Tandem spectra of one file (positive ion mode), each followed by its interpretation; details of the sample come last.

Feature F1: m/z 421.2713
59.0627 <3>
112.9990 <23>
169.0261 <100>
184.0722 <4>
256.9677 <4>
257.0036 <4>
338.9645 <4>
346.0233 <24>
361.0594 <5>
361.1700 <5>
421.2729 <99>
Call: Best ion formula, uncertain: C21H42O6P+. This ion alone may not settle the call. Estimated probability 0.70. Retention 99 s.

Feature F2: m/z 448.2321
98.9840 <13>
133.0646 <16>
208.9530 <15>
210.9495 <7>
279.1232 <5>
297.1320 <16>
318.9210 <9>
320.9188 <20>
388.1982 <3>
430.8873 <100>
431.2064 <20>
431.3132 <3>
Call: The ion is C24H34NO7+. This scan alone may not settle the call. Much of the strong signal is not assigned to this ion. Retention 43 s.

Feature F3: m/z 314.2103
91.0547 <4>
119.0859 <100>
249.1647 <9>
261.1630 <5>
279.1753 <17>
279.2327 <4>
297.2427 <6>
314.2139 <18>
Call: Main product ions: 279.1753 C20H23O+, 119.0859 C9H11+. C20H28NO2+; most likely C20H24O2 as [M+NH4]+. No structure assigned. Estimated probability 0.79. Retention 76 s.

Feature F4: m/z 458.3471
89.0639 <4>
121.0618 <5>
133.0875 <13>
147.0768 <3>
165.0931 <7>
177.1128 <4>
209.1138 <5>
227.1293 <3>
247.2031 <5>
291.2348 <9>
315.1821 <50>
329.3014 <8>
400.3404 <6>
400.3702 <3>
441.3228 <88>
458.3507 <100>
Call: Best ion formula, uncertain: C25H48NO6+. The call may need more than this one scan. Estimated probability 0.66. Retention 91 s.
Chance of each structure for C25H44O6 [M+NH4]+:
  CCCCCCCCCc1ccc(OCCOCCOCCOCCOCCO)cc1, p=17%
  something else, p=83%

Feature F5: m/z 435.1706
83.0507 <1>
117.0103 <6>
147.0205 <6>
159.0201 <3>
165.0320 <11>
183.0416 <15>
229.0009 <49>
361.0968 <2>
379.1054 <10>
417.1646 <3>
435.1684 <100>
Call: Main product ions: 379.1054 C15H25O7P2+, 165.0320 C5H10O4P+. C19H33O7P2+; most likely C19H32O7P2 as [M+H]+. No structure assigned. Retention 111 s.

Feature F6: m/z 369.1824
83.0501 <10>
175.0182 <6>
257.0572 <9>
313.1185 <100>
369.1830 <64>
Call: Fragments: 313.1185 C17H17N2O4+, 83.0501 C5H7O+. Best ion formula, uncertain: C21H25N2O4+. Estimated probability 0.73. Retention 45 s.

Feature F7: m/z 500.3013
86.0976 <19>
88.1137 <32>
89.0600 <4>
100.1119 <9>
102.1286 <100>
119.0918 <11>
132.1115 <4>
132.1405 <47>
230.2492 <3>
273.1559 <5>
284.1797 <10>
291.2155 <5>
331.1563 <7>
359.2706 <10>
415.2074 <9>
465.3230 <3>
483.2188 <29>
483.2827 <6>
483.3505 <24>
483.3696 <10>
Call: Small ions: 102.1286 C6H16N+, 100.1119 C6H14N+. Retention 51 s.

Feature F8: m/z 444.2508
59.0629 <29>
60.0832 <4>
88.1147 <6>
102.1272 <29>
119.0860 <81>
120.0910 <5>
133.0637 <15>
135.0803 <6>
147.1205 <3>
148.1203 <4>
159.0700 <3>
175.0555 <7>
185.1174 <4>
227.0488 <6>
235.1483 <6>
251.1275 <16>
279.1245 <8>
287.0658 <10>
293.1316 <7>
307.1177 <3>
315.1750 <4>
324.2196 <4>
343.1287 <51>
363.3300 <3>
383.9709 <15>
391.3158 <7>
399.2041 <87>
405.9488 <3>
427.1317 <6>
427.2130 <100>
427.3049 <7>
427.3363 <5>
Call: Small ions: 119.0860 C9H11+, 102.1272 C6H16N+. Retention 55 s.

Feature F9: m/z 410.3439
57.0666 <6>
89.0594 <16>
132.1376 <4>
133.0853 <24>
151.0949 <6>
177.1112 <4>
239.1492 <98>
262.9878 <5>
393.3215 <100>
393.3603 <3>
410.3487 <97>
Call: Main product ions: 393.3215 C21H45O6+, 239.1492 C10H23O6+. [M+NH4]+ of C21H44O6; a weak lead is 2-[2-[2-[2-(2-undecoxyethoxy)ethoxy]ethoxy]ethoxy]ethanol, CCCCCCCCCCCOCCOCCOCCOCCOCCO or something close to it. Likely class: Organooxygen compounds. Estimated probability 0.55. Retention 81 s.
Chance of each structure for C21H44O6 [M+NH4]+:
  2-[2-[2-[2-(2-undecoxyethoxy)ethoxy]ethoxy]ethoxy]ethanol, CCCCCCCCCCCOCCOCCOCCOCCOCCO, p=55%
  CCCCCCCCCC(C)OCCOCCOCCOCCOCCO, p=6%
  CCCCCCCC(C)CCOCCOCCOCCOCCOCCO, p=5%
  CCCCCCCCC(C)COCCOCCOCCOCCOCCO, p=5%
  something else, p=29%

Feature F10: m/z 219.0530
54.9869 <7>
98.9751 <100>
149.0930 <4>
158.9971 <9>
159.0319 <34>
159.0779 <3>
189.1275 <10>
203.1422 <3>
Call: Reads as metal adduct ion. Estimated probability 0.60. Retention 63 s.

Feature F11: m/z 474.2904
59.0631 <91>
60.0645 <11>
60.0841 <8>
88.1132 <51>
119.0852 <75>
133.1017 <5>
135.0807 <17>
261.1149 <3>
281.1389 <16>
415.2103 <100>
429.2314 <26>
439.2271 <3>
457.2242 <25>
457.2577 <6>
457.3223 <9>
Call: Precursor loses C2H7N to 429.2314. Small ions: 133.1017 C10H13+, 119.0852 C9H11+, 88.1132 C5H14N+. Retention 46 s.

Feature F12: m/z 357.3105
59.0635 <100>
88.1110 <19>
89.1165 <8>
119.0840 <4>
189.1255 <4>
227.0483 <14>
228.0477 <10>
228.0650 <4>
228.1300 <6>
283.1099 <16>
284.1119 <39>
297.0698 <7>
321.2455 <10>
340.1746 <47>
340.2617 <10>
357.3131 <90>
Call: The ion is C20H41N2O3+. This ion alone may not settle the call. Much of the strong signal is not assigned to this ion. Retention 61 s.

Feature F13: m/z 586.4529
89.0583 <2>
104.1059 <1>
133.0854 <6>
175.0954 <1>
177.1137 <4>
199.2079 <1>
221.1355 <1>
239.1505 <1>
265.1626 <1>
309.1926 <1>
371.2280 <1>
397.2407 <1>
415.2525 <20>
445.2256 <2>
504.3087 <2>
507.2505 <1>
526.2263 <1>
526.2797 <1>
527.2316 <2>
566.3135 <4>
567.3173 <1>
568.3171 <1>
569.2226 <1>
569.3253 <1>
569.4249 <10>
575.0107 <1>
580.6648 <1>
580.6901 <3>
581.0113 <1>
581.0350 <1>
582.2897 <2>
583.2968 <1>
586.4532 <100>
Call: C29H64NO10+; most likely C29H60O10 as [M+NH4]+. No structure assigned. This scan alone may not settle the call. Estimated probability 0.89. Retention 71 s.
Chance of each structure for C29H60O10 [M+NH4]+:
  CCCCCCCCCCCOCCOCCOCCOCCOCCOCCOCCOCCOCCO, p=16%
  CCCCCCCCCC(C)OCCOCCOCCOCCOCCOCCOCCOCCOCCO (in silico), p=7%
  something else, p=77%

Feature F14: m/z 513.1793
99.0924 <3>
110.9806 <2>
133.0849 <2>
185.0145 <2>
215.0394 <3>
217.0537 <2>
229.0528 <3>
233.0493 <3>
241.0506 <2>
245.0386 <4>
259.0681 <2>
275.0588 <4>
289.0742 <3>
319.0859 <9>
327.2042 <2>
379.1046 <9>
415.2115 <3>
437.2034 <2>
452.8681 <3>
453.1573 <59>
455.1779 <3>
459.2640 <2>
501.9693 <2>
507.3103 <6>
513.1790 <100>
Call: Precursor loses C2H4O2 to 453.1573. Small ions: 99.0924 C5H11N2+. Retention 48 s.

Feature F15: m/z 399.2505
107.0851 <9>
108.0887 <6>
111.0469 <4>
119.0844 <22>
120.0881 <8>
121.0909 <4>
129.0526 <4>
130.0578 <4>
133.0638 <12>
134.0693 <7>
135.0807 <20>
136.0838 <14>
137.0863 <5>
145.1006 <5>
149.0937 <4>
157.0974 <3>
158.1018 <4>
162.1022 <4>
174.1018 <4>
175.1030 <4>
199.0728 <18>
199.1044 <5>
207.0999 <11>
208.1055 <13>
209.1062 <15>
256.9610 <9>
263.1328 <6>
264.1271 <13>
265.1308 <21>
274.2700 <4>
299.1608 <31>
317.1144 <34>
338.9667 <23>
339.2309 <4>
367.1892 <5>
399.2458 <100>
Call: Precursor loses C2H4O2 to 339.2309. Small ions: 162.1022 C9H12N3+, 145.1006 C11H13+, 107.0851 C8H11+. Retention 68 s.

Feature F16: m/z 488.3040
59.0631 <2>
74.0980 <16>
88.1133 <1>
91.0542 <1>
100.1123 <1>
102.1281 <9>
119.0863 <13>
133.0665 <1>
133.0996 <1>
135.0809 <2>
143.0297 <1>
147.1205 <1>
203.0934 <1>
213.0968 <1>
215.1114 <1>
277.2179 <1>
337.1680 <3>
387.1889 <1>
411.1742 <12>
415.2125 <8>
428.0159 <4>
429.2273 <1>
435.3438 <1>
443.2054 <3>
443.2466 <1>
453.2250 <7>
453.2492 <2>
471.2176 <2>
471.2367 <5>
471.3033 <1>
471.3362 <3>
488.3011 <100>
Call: Small ions: 135.0809 C9H11O+, 119.0863 C9H11+, 102.1281 C6H16N+. Retention 46 s.

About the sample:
Source: Rattus norvegicus
This injection: method: RP LC-QTOF; time: 126 week of age; sex: Male; strain: low capacity runner (LCR); material: plasma; treatment: untrained control
Project: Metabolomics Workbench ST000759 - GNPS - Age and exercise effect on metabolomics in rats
